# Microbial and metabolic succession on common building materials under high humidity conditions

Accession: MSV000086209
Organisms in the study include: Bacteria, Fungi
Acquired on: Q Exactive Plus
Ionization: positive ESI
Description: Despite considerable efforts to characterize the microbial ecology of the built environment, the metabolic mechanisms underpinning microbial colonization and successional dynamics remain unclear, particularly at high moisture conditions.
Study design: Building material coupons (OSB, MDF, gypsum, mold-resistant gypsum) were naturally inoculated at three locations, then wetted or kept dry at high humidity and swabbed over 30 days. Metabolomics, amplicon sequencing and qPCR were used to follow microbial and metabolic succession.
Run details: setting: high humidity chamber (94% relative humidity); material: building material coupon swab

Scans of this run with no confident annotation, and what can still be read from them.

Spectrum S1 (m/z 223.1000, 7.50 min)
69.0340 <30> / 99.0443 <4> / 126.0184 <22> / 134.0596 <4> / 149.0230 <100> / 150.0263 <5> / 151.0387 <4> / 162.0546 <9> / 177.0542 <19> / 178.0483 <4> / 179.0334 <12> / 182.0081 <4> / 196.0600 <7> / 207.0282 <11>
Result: No annotation.

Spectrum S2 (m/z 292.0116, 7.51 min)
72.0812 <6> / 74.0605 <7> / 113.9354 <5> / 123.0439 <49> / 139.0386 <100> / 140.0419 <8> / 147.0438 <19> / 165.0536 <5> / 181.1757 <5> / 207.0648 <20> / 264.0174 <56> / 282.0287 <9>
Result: Ranked ion formulas (unconfirmed): C9H10NO8S+, score 0.27; C11H12Cl2NO4+, score 0.08. Mass differences fit CO to 264.0174. Small ions: 123.0439 C7H7O2+, 74.0605 C3H8NO+, 72.0812 C4H10N+.

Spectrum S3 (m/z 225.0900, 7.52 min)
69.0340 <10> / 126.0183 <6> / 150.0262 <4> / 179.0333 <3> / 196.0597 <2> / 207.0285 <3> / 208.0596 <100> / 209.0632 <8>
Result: Small ions: 69.0340 C4H5O+.

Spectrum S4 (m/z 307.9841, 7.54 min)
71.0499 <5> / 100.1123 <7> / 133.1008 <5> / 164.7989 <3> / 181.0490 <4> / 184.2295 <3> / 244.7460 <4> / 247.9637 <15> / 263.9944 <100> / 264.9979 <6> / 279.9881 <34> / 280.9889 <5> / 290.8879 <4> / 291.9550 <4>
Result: Mass differences fit CO2 to 263.9944, C2H4O2 to 247.9637. Small ions: 100.1123 C6H14N+.

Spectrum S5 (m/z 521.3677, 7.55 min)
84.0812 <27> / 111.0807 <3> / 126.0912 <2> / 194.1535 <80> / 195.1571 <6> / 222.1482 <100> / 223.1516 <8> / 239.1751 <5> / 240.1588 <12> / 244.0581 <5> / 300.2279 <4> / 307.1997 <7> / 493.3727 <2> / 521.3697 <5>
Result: Ranked ion formulas (unconfirmed): C28H49N4O5+, score 0.13. Small ions: 84.0812 C5H10N+.

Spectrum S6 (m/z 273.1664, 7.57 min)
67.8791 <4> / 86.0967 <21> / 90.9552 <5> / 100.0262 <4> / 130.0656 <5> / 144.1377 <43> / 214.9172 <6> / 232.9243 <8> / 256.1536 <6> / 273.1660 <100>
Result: No annotation.

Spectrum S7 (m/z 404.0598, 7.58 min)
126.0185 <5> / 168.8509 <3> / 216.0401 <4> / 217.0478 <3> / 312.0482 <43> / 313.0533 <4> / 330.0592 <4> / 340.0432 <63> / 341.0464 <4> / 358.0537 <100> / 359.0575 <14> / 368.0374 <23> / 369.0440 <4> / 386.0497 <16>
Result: Ranked ion formulas (unconfirmed): C19H15FNO6S+, score 0.18. Mass differences fit H2O to 386.0497, CH2O2 to 358.0537, CH2O2 + H2O to 340.0432. Small ions: 126.0185 C5H4NO3+.

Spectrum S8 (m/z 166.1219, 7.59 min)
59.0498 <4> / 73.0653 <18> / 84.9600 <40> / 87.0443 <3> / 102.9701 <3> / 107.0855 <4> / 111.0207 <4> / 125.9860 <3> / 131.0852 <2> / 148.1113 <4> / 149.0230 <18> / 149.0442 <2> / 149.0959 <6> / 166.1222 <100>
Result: Best ion formula, uncertain: C10H16NO+.

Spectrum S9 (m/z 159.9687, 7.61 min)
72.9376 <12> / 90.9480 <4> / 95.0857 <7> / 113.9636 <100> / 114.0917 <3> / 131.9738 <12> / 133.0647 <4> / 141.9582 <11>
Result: Reads as inorganic or metal-containing ion.

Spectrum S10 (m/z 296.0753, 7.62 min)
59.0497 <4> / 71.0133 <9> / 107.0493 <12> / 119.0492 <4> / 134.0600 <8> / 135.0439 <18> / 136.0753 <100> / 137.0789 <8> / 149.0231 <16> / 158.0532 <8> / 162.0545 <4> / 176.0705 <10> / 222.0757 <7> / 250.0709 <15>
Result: [M+H]+ of C13H13NO7; best candidate, uncertain: O=C(O)C(Cc1ccc(O)cc1)NC(=O)C1OC1C(=O)O. Class: Carboxylic acids and derivatives.
Peaks: 71.0133 C3H3O2+; 107.0493 C7H7O+; 119.0492 C8H7O+; 134.0600 C8H8NO+; 135.0439 C8H7O2+; 136.0753 C8H10NO+; 149.0231 C8H5O3+; 162.0545 C9H8NO2+; 176.0705 C10H10NO2+; 222.0757 C11H12NO4+ (loss of C2H2O3); 250.0709 C12H12NO5+ (loss of CH2O2)
Candidates for C13H13NO7 [M+H]+, with the chance of each: O=C(O)C(Cc1ccc(O)cc1)NC(=O)C1OC1C(=O)O (53%); not listed (47%)

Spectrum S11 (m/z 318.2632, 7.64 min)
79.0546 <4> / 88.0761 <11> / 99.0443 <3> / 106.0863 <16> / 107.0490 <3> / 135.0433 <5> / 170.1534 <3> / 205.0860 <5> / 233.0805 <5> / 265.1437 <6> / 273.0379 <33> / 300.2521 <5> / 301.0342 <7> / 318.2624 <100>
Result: Best ion formula, uncertain: C17H36NO4+. A better scan would help confirm this.

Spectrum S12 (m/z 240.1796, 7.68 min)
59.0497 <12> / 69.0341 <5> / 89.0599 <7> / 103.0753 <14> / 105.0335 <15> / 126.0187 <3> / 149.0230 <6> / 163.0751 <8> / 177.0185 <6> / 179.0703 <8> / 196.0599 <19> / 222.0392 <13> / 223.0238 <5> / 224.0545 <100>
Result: Ion formula C10H26NO5+; adduct and structure open. Much of the strong signal is not assigned to this ion.

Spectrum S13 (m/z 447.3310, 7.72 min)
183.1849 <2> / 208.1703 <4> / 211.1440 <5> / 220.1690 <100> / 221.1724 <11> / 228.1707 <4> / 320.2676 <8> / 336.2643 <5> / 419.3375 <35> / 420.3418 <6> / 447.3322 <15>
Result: Ranked ion formulas (unconfirmed): C25H43N4O3+, score 0.52. Top candidate: [M+H]+ of C25H42N4O3. Assuming C25H43N4O3+: main product ions: 419.3375 C24H43N4O2+, 336.2643 C19H34N3O2+, 320.2676 C19H34N3O+, 220.1690 C14H22NO+, 211.1440 C11H19N2O2+, 208.1703 C13H22NO+. Mass differences fit CO to 419.3375.

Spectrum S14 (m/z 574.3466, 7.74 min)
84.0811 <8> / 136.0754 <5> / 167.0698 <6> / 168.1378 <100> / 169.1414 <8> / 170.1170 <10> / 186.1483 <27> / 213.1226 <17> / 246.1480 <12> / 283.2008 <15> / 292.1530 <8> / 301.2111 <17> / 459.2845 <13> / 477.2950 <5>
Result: Best ion formula, uncertain: C31H48N3O7+.
Peaks: 84.0811 C5H10N+; 136.0754 C8H10NO+; 167.0698 C9H11O3+; 168.1378 C10H18NO+; 170.1170 C9H16NO2+; 186.1483 C10H20NO2+; 213.1226 C10H17N2O3+; 246.1480 C15H20NO2+; 283.2008 C15H27N2O3+; 292.1530 C16H22NO4+; 301.2111 C15H29N2O4+; 459.2845 C26H39N2O5+; 477.2950 C26H41N2O6+ (loss of C5H7NO)
Candidates for C31H47N3O7 [M+H]+, with the chance of each: Dolastatin D, CCC(C)C1NC(=O)C(Cc2ccccc2)OC(=O)C(C(C)C)N(C)C(=O)C(C(C)C)OC(=O)C(C)C(C)NC1=O (6%); CCC(C)C1NC(=O)C(C(C)C)OC(=O)C(Cc2ccccc2)NC(=O)C(C(C)C)NC(=O)C(CC(C)C)OC1=O (in silico) (4%); not listed (90%)

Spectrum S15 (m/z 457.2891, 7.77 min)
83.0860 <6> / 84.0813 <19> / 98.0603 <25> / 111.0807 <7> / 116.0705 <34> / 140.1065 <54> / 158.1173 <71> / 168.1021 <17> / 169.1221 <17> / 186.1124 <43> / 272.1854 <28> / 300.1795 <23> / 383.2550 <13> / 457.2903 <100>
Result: Best ion formula, uncertain: C23H41N2O7+.
Peaks: 83.0860 C6H11+; 84.0813 C5H10N+; 98.0603 C5H8NO+; 111.0807 C7H11O+; 116.0705 C5H10NO2+; 140.1065 C8H14NO+; 158.1173 C8H16NO2+; 168.1021 C9H14NO2+; 169.1221 C10H17O2+; 186.1124 C9H16NO3+; 272.1854 C14H26NO4+; 300.1795 C15H26NO5+; 383.2550 C20H35N2O5+ (loss of C3H6O2); 457.2903 C23H41N2O7+ (precursor)
Candidates for C23H40N2O7 [M+H]+, with the chance of each: CC1CCN(C(=O)CCOCCOCCOCCOCCN2C(=O)CC(C(C)C)C2=O)C1 (34%); not listed (66%)

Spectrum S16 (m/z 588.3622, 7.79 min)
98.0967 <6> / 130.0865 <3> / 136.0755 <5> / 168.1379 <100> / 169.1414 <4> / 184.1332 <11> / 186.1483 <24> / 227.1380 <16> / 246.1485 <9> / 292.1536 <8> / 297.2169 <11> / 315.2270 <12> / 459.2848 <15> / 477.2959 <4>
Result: Ranked ion formulas (unconfirmed): C32H50N3O7+, score 0.32. Small ions: 98.0967 C6H12N+.

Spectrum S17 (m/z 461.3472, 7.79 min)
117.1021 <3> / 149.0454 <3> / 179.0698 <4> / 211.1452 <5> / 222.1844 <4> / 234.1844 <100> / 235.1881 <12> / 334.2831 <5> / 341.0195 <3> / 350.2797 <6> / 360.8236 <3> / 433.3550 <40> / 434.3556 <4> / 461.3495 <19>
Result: Ranked ion formulas (unconfirmed): C26H45N4O3+, score 0.57. Top candidate: [M+H]+ of C26H44N4O3. Assuming C26H45N4O3+: assigned ions: 433.3550 C25H45N4O2+, 350.2797 C20H36N3O2+, 334.2831 C20H36N3O+, 234.1844 C15H24NO+, 179.0698 C10H11O3+. Mass differences fit CO to 433.3550.

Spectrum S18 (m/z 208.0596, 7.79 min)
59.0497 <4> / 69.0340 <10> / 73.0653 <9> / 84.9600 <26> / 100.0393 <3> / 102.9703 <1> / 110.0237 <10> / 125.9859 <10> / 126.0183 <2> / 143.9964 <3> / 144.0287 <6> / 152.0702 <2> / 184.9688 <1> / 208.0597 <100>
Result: Ion formula C10H10NO4+; adduct and structure open. A better scan would help confirm this.

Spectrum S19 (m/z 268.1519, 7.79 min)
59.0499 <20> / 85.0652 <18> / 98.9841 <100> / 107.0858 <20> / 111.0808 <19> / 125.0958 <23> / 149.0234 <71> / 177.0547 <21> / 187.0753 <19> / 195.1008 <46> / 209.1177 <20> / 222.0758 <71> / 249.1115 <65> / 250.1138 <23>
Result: Small ions: 111.0808 C7H11O+, 85.0652 C5H9O+, 59.0499 C3H7O+.

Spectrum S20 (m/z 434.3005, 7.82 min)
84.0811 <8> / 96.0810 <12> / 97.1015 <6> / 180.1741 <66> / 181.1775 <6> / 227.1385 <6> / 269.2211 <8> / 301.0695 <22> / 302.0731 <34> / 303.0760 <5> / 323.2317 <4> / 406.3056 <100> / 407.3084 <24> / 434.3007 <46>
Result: Best ion formula, uncertain: C24H40N3O4+.
Peaks: 84.0811 C5H10N+; 96.0810 C6H10N+; 97.1015 C7H13+; 180.1741 C12H22N+; 227.1385 C11H19N2O3+; 269.2211 C15H29N2O2+; 323.2317 C18H31N2O3+; 406.3056 C23H40N3O3+ (loss of CO); 434.3007 C24H40N3O4+ (precursor)

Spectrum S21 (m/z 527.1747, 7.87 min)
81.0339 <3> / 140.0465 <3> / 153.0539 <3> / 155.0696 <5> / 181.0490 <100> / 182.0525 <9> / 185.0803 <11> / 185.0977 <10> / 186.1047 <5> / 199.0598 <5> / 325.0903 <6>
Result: [M+H]+ of C24H30O13; a weak lead is COc1cc(C(=O)OCC2OC(Oc3cc(OC)c(OC)c(OC)c3)C(O)C(O)C2O)cc(OC)c1O or something close to it. Class: Tannins.
Peaks: 155.0696 C8H11O3+; 181.0490 C9H9O4+; 185.0803 C9H13O4+; 199.0598 C9H11O5+; 325.0903 C15H17O8+
Candidates for C24H30O13 [M+H]+, with the chance of each: COc1cc(C(=O)OCC2OC(Oc3cc(OC)c(OC)c(OC)c3)C(O)C(O)C2O)cc(OC)c1O (12%); COc1cc(OC)c(OC2OC(COC(=O)c3cc(OC)c(O)c(OC)c3)C(O)C(O)C2O)c(OC)c1 (in silico) (4%); not listed (84%)

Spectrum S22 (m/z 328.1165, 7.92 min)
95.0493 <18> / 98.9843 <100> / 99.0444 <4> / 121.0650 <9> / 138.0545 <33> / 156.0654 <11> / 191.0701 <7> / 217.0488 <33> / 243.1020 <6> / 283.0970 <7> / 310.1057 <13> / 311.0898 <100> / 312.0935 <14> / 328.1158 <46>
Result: Best ion formula, uncertain: C18H18NO5+.
Peaks: 95.0493 C6H7O+; 99.0444 C5H7O2+; 121.0650 C8H9O+; 138.0545 C7H8NO2+; 156.0654 C7H10NO3+; 191.0701 C11H11O3+; 217.0488 C12H9O4+; 243.1020 C15H15O3+ (loss of C3H3NO2); 283.0970 C17H15O4+ (loss of CH3NO); 310.1057 C18H16NO4+ (loss of H2O); 311.0898 C18H15O5+ (loss of NH3); 328.1158 C18H18NO5+ (precursor)

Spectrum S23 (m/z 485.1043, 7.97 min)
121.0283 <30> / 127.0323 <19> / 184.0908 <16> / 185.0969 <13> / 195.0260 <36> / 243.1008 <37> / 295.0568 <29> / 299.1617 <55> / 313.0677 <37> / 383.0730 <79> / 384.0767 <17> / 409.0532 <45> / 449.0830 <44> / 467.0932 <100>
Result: Best ion formula, uncertain: C22H22NaO11+.
Peaks: 121.0283 C7H5O2+; 195.0260 C7H8NaO5+; 243.1008 C15H15O3+; 295.0568 C15H12NaO5+; 313.0677 C15H14NaO6+; 383.0730 C18H16NaO8+; 467.0932 C22H20NaO10+ (loss of H2O)

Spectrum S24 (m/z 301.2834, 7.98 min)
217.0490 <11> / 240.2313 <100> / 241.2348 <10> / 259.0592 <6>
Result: Best ion formula, uncertain: C17H37N2O2+.
Peaks: 240.2313 C15H30NO+ (loss of C2H7NO)
Candidates for C17H36N2O2 [M+H]+, with the chance of each: lauramidopropyl dimethylamine oxide, CCCCCCCCCCCC(=O)NCCC[N+](C)(C)[O-] (46%); not listed (54%)

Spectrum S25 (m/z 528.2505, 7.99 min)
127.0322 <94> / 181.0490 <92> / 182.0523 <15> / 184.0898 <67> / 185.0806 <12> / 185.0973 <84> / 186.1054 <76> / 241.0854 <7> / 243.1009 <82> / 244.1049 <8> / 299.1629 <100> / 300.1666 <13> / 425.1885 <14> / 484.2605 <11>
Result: Ranked ion formulas (unconfirmed): C28H38N3O5S+, score 0.12. Mass differences fit CO2 to 484.2605.

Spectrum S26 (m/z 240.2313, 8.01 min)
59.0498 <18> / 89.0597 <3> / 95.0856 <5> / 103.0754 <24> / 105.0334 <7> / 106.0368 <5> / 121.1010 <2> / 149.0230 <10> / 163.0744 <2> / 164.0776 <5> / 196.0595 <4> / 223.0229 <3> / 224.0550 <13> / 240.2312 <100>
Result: Best ion formula, uncertain: C15H30NO+. This spectrum alone may not be enough to confirm it.

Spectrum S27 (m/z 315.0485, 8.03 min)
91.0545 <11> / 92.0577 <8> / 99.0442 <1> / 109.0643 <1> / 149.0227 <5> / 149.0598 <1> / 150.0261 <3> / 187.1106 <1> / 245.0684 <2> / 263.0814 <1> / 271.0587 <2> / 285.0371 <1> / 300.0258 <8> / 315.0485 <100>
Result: Likely formula C16H10O7 ([M+H]+, ion C16H11O7+).

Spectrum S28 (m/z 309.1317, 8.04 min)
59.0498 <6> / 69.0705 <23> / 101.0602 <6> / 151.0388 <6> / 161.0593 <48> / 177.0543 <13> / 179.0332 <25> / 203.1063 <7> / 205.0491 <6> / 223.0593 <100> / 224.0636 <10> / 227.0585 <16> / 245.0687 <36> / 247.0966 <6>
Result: Likely formula C16H20O6 ([M+H]+, ion C16H21O6+).
Peaks: 59.0498 C3H7O+; 69.0705 C5H9+; 101.0602 C5H9O2+; 151.0388 C8H7O3+; 161.0593 C10H9O2+; 177.0543 C10H9O3+; 179.0332 C9H7O4+; 203.1063 C13H15O2+; 205.0491 C11H9O4+; 223.0593 C11H11O5+ (loss of C5H10O); 247.0966 C14H15O4+ (loss of C2H6O2)
Candidates for C16H20O6 [M+H]+, with the chance of each: 5-O-dimethylallylcyclopolic acid, COc1c(C)c(OCC=C(C)C)c(CO)c2c1C(=O)OC2O (10%); COc1c(C)c(OCC=C(C)C)c2c(c1C(=O)O)C(O)OC2 (5%); not listed (85%)

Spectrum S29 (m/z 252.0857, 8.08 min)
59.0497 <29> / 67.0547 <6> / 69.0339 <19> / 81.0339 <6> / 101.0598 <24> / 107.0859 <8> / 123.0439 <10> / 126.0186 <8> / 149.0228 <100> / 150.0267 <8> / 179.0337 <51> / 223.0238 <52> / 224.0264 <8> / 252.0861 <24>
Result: Best ion formula, uncertain: C12H14NO5+.
Peaks: 59.0497 C3H7O+; 67.0547 C5H7+; 69.0339 C4H5O+; 81.0339 C5H5O+; 101.0598 C5H9O2+; 107.0859 C8H11+; 123.0439 C7H7O2+; 126.0186 C5H4NO3+; 149.0228 C8H5O3+; 179.0337 C9H7O4+ (loss of C3H7NO); 252.0861 C12H14NO5+ (precursor)
